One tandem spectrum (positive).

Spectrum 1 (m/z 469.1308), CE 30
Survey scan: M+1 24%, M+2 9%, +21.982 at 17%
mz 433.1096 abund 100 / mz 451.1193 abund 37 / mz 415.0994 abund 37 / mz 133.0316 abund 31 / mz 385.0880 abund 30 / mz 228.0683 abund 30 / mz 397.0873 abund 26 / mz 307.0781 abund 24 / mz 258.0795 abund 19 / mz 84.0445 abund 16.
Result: Losses from the precursor: H2O to 451.1193, 2 H2O to 433.1096, 3 H2O to 415.0994, C6H10O5 to 307.0781. Ranked ion formulas (unconfirmed): C17H29N2O9S2+, score 0.77. The first would be C17H28N2O9S2 as [M+H]+. Assuming C17H29N2O9S2+: main product ions: 451.1193 C17H27N2O8S2+, 433.1096 C17H25N2O7S2+, 415.0994 C17H23N2O6S2+, 397.0873 C17H21N2O5S2+, 385.0880 C16H21N2O5S2+, 258.0795 C11H16NO4S+, 133.0316 C5H9O2S+, 84.0445 C4H6NO+. Eluted at 7.4 min.

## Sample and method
Mass spectrometer: Thermo Scientific Q Exactive Plus
Repository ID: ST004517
